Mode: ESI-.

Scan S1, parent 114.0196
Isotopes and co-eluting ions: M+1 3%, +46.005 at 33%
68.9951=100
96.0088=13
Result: C4H4NO3-; most likely C4H5NO3 as [M-H]-. No structure assigned. Some main peaks are unassigned, so the spectrum may be mixed. Retention time: 367 s. Energy setting: 40.

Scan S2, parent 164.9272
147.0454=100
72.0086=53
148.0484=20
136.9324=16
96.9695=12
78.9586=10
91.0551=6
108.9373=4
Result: Reads as inorganic or metal-containing ion. This scan alone may not settle the call. The spectrum may be mixed. Retention time: 373 s. Energy setting: 40.

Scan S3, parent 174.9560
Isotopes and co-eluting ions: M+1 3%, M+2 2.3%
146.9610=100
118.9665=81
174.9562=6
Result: Reads as calcium adduct ion (CaC3H3O6-). Retention time: 362 s. Energy setting: 40.

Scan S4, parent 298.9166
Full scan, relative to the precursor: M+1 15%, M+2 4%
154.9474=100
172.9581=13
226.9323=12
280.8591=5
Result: Reads as inorganic or metal-containing ion. Retention time: 361 s. Energy setting: 40.

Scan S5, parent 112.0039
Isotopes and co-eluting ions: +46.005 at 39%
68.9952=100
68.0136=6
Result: C4H2NO3-; most likely C4H3NO3 as [M-H]-. No structure assigned. Some main peaks are unassigned, so the spectrum may be mixed. Retention time: 363 s. Energy setting: 40.

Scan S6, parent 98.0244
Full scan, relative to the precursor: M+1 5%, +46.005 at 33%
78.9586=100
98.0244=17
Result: The ion is C4H4NO2-. Possibly formed in the source. Some main peaks are unassigned, so the spectrum may be mixed. Retention time: 364 s. Energy setting: 40.

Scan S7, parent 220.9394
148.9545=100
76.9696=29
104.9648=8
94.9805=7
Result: Reads as inorganic or metal-containing ion. Retention time: 372 s. Energy setting: 40.

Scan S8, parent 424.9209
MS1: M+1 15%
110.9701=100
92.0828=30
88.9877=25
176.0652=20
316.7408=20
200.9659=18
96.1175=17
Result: Reads as inorganic or metal-containing ion. Retention time: 370 s. Energy setting: 40.

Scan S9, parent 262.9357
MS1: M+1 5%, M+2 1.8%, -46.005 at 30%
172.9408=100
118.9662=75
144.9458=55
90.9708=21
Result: Reads as inorganic or metal-containing ion. Retention time: 369 s. Energy setting: 40.

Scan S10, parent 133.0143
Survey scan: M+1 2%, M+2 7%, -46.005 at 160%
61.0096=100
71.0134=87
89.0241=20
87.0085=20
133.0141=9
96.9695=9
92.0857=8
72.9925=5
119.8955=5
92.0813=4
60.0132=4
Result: The ion is C4H5O5-. Retention time: 374 s. Energy setting: 40.

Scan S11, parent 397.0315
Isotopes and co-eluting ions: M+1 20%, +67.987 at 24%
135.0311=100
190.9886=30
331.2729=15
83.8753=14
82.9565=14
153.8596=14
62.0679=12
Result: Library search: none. Candidate ion formulas, none certain: C10H15N4O9P2-, score 0.16. Retention time: 369 s. Energy setting: 40.

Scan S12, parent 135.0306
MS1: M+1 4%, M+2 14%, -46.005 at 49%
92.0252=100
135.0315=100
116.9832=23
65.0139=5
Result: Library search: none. No formula scored well. Losses from the precursor: HNCO to 92.0252. Retention time: 366 s. Energy setting: 40.

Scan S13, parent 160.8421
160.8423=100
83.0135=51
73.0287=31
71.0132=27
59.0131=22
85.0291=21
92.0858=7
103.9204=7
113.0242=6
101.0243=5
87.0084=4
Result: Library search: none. No formula scored well. Retention time: 363 s. Energy setting: 40.

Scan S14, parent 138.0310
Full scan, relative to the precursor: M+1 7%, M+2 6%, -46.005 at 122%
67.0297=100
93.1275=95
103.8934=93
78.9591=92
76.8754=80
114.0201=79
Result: Ion formula probably C5H4N3O2-. Some main peaks are unassigned, so the spectrum may be mixed. Retention time: 366 s. Energy setting: 40.

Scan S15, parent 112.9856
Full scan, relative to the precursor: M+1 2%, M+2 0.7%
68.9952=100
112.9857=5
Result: Likely Trifluoroacetic acid, O=C(O)C(F)(F)F (C2HF3O2, [M-H]-). Class: Carboxylic acids and derivatives. This scan alone may not settle the call. Retention time: 364 s. Energy setting: 40.
Possible structures for C2HF3O2 [M-H]- (probability): 0.76 Trifluoroacetic acid, O=C(O)C(F)(F)F; 0.24 something else

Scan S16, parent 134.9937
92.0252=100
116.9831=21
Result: Ion formula probably C3H3O6-. Another ion of the same compound would help confirm this. The spectrum may be mixed. Retention time: 367 s. Energy setting: 40.

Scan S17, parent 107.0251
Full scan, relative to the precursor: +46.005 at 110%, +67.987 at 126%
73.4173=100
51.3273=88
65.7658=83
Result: The ion is C5H3N2O-. This scan alone may not settle the call. Some main peaks are unassigned, so the spectrum may be mixed. Retention time: 361 s. Energy setting: 40.

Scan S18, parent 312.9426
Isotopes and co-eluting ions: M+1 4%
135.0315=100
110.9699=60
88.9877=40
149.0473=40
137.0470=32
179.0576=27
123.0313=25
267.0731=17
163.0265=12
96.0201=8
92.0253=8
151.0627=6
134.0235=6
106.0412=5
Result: Reads as inorganic or metal-containing ion. This scan alone may not settle the call. Retention time: 365 s. Energy setting: 40.

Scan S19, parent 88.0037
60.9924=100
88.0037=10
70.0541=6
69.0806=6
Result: Ion formula probably C2H2NO3-. Retention time: 371 s. Energy setting: 40.
Possible structures for C2H3NO3 [M-H]- (probability): 0.41 Oxamic acid, NC(=O)C(=O)O; 0.59 something else

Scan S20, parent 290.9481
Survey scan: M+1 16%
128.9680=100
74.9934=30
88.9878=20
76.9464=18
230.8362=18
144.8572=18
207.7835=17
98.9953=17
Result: Reads as inorganic or metal-containing ion. Retention time: 363 s. Energy setting: 40.

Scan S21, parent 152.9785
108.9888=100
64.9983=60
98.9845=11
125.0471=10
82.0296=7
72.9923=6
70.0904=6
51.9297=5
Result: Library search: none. No formula scored well. Losses from the precursor: CO2 to 108.9888. The spectrum may be mixed. Retention time: 372 s. Energy setting: 40.

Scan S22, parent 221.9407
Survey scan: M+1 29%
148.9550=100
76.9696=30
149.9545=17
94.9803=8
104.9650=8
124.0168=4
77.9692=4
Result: Reads as inorganic or metal-containing ion. Retention time: 374 s. Energy setting: 40.

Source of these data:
Sample origin: Canis lupus familiaris
MS platform: Thermo Q Exactive Orbitrap
Sample: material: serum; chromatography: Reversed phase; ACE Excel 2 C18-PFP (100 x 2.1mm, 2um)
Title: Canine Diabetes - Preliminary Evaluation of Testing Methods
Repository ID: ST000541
